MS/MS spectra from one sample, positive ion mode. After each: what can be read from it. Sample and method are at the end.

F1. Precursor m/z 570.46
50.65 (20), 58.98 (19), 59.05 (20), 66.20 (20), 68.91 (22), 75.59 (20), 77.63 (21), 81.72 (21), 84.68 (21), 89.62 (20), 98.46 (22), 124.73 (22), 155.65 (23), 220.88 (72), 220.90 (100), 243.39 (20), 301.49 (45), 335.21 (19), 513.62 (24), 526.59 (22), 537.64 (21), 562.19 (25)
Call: The ion is C29H64NO9+. A better scan would help confirm this. Retention 13.0 min. CE 30.

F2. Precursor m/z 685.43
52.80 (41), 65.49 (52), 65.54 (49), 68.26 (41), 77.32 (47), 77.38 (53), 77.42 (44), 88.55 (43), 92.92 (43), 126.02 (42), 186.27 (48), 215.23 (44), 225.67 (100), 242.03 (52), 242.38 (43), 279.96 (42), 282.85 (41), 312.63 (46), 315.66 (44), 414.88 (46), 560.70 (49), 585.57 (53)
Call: The ion is C42H63NaO4P+. Another ion of the same compound would help confirm this. The spectrum may be mixed. Retention 12.9 min. CE 30.

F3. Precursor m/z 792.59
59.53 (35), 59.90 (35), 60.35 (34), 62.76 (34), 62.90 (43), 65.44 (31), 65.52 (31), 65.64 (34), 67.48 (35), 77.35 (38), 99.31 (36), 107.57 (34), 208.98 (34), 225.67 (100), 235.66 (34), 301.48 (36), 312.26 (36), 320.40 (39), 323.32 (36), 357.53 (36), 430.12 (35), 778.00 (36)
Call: Tentative composition C46H83NO7P+. Another ion of the same compound would help confirm this. Retention 13.2 min. CE 30.

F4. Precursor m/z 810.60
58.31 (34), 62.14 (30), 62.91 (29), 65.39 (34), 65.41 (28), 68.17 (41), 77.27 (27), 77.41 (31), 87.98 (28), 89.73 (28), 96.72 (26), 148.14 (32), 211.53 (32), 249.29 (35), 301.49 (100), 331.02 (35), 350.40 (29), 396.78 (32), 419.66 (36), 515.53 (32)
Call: The ion is C46H85NO8P+. A better scan would help confirm this. Retention 13.3 min. CE 30.

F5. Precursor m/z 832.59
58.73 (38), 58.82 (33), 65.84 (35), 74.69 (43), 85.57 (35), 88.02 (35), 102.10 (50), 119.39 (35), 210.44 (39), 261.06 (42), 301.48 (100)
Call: The ion is C46H84NNaO8P+. Another ion of the same compound would help confirm this. Retention 12.8 min. CE 30.

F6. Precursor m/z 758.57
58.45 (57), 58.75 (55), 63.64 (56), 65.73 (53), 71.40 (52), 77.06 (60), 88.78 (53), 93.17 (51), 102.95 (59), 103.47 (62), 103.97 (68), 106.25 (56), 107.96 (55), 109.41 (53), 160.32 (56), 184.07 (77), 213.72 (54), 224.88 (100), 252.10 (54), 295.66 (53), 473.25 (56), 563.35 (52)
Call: The ion is C42H81NO8P+. A better scan would help confirm this. Retention 12.8 min. CE 30.

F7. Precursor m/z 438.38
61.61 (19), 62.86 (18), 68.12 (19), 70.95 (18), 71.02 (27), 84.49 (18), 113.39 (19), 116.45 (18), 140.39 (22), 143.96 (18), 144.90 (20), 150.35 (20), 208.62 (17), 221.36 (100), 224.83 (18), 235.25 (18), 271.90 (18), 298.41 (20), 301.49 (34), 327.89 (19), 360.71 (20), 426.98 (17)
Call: The ion is C23H52NO6+. A better scan would help confirm this. Retention 13.6 min. CE 30.

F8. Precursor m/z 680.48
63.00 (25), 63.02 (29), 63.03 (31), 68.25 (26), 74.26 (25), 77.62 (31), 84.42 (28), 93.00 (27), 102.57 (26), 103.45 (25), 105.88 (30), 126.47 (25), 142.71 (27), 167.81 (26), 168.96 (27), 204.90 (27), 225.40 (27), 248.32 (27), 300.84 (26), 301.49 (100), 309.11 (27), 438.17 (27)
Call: Tentative composition C42H67NO4P+. Another ion of the same compound would help confirm this. Retention 13.0 min. CE 30.

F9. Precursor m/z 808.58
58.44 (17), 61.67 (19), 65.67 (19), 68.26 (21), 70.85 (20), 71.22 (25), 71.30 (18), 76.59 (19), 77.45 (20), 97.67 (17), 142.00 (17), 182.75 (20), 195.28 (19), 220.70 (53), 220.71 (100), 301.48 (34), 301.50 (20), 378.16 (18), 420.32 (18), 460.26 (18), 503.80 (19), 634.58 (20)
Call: Tentative composition C44H84NNaO8P+. A better scan would help confirm this. Retention 13.3 min. CE 30.

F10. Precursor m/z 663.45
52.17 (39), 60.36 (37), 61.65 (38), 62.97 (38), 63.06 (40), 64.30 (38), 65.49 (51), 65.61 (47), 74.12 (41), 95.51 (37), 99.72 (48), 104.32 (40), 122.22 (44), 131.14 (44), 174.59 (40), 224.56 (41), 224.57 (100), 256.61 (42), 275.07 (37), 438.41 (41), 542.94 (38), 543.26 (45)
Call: The ion is C42H64O4P+. A better scan would help confirm this. Retention 12.9 min. CE 30.

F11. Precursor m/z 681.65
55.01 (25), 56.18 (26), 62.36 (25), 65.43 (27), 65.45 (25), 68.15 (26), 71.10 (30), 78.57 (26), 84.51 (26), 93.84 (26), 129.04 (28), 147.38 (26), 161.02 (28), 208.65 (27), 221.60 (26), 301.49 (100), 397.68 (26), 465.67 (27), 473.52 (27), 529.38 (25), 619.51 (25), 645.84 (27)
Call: The ion is C42H85N2O4+. A better scan would help confirm this. Retention 13.2 min. CE 30.

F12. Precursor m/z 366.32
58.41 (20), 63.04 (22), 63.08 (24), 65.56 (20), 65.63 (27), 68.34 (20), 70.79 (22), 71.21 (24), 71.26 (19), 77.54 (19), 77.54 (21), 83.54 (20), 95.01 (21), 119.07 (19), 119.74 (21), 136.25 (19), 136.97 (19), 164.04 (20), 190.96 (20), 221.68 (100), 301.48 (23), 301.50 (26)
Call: Tentative composition C19H44NO5+. This spectrum alone may not be enough to confirm it. Retention 13.4 min. CE 30.

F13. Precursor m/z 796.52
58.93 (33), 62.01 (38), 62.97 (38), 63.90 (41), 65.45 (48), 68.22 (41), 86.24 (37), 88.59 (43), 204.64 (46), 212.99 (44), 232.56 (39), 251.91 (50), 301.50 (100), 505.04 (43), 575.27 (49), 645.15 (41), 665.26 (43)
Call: Tentative composition C42H80KNO8P+. Another ion of the same compound would help confirm this. Retention 12.8 min. CE 30.

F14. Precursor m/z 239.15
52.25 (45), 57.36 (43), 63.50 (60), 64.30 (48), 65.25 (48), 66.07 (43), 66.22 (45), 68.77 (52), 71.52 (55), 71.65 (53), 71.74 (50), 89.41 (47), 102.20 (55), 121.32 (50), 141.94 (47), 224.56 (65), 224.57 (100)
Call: The ion is C10H23O6+. A better scan would help confirm this. The spectrum may be mixed. Retention 12.9 min. CE 30.

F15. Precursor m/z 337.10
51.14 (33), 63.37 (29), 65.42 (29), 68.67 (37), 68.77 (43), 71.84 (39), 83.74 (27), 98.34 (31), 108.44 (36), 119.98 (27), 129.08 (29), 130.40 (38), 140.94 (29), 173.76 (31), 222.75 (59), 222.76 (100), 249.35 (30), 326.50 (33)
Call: The ion is C18H18NaO5+. Another ion of the same compound would help confirm this. Retention 13.4 min. CE 30.

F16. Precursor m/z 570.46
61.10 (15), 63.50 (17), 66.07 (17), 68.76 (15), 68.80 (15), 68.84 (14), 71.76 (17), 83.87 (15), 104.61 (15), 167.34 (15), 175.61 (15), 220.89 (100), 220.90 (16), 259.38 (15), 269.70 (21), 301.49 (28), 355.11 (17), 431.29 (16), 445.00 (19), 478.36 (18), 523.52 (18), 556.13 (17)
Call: The ion is C29H64NO9+. A better scan would help confirm this. Retention 13.5 min. CE 30.

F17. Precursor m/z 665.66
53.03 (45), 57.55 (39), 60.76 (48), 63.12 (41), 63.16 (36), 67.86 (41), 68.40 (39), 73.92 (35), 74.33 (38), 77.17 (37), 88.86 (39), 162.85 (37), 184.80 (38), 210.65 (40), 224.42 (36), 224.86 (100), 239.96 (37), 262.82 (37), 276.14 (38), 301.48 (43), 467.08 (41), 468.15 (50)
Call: Tentative composition C42H85N2O3+. A better scan would help confirm this. Retention 12.9 min. CE 30.

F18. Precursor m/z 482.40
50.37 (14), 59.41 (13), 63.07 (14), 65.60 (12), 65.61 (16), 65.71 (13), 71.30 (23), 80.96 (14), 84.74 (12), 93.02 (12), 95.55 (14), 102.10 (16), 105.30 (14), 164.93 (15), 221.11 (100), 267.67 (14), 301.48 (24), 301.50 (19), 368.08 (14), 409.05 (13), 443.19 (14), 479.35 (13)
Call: The ion is C25H56NO7+. A better scan would help confirm this. Retention 12.9 min. CE 30.

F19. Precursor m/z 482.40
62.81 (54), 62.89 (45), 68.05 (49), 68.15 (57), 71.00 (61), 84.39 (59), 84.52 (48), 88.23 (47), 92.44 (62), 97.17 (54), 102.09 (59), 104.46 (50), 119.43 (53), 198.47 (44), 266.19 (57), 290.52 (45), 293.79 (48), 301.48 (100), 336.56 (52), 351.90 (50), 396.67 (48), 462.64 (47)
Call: The ion is C25H56NO7+. A better scan would help confirm this. Retention 13.6 min. CE 30.

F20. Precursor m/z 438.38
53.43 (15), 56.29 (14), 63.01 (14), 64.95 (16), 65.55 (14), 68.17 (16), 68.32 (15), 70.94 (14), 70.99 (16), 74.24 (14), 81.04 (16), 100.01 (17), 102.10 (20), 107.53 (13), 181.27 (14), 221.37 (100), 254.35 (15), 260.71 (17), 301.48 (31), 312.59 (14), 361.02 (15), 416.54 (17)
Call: The ion is C23H52NO6+. A better scan would help confirm this. Retention 12.8 min. CE 30.

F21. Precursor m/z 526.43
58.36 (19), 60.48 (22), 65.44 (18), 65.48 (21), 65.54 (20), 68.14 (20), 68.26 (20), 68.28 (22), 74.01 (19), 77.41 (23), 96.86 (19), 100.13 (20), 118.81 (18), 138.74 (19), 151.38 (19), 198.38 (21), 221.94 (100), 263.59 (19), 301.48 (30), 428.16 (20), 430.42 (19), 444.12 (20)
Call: The ion is C27H60NO8+. A better scan would help confirm this. Retention 12.8 min. CE 30.

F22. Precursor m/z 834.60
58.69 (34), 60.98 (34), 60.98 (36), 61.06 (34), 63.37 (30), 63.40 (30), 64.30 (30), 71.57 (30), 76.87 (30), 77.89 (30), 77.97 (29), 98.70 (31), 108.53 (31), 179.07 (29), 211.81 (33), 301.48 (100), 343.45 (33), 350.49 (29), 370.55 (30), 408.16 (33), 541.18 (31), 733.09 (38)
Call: The ion is C48H85NO8P+. A better scan would help confirm this. Retention 12.9 min. CE 30.

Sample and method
Instrument: Thermo Q Exactive HF-X Orbitrap
Preparation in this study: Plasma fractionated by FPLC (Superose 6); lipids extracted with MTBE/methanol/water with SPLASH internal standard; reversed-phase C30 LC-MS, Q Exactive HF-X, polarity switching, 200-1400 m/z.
This injection: run type: pooled QC; method: reversed phase C30, polarity switching; sample source: Plasma VLDL Fraction; material: Blood (plasma); chromatography: Reversed phase; Thermo Accucore C30 (150 x 2.1 mm, 2.6 µm)
Project: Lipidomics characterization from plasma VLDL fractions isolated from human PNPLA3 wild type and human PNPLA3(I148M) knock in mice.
